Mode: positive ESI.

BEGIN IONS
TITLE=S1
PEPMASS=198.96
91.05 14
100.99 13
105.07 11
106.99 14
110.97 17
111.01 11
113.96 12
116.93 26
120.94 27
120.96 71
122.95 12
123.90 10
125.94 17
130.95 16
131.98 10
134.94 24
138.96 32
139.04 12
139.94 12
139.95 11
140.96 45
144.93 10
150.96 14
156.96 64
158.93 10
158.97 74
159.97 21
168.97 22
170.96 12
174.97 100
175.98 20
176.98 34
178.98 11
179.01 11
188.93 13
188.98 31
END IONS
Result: Reads as inorganic or metal-containing ion. Observed at 64 s.

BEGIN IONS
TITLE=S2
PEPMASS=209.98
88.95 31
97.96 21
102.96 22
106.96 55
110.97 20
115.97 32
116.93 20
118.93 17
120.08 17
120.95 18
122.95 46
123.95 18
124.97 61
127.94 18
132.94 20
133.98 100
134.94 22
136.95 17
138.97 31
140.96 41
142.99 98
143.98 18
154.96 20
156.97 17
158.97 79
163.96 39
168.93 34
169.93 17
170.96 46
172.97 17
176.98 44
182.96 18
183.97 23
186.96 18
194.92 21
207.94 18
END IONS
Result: Reads as inorganic or metal-containing ion. Observed at 75 s.

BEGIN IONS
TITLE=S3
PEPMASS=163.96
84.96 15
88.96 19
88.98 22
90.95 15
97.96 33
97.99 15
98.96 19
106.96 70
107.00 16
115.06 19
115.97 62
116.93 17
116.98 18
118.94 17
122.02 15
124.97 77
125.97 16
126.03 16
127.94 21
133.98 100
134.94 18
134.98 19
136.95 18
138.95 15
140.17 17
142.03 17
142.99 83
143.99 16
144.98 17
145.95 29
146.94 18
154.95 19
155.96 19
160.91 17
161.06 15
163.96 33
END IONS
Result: Reads as inorganic or metal-containing ion. Observed at 66 s.

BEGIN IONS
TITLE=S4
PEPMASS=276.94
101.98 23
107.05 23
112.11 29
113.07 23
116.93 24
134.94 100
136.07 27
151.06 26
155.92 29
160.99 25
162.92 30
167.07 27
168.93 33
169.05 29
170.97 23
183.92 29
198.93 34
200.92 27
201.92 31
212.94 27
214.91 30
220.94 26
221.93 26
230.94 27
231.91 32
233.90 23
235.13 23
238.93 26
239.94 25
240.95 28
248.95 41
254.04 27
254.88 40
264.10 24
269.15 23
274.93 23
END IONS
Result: Reads as inorganic or metal-containing ion. Observed at 67 s.

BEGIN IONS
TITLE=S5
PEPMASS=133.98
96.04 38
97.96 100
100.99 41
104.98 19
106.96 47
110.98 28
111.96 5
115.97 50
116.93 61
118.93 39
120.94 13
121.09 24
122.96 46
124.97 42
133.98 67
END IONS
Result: Reads as inorganic or metal-containing ion. Observed at 64 s.

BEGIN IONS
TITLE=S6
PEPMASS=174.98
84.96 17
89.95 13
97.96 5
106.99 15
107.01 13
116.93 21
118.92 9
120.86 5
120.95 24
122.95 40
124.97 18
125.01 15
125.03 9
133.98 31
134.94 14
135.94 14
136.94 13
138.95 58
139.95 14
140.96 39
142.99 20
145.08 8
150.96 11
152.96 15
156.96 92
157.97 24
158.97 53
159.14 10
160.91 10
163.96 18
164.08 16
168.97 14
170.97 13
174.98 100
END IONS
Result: Reads as inorganic or metal-containing ion. Observed at 65 s.

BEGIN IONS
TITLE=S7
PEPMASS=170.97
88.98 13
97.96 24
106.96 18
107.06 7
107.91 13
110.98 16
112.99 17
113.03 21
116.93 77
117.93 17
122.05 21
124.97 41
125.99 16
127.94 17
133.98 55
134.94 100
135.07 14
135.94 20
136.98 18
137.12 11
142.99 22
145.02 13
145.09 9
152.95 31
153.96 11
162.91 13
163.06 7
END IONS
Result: Reads as inorganic or metal-containing ion. Observed at 72 s.

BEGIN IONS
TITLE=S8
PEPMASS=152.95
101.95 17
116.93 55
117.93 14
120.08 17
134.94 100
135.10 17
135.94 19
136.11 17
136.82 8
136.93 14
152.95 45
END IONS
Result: Reads as inorganic or metal-containing ion. A better scan would help confirm this. Observed at 68 s.

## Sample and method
Source: Homo sapiens
Mass spectrometer: maXis
Preparation in this study: Sputum extracted sequentially with ethyl acetate then methanol, dried and redissolved in methanol. Bruker maXis qTOF, water/acetonitrile gradient with 0.1% formic acid, 840 s run, positive ion data-dependent MS/MS.
Run details: clinical group: cystic fibrosis; extract: ethyl acetate then methanol; method: Bruker maXis qTOF, positive mode, LC-MS/MS; material: sputum
Dataset: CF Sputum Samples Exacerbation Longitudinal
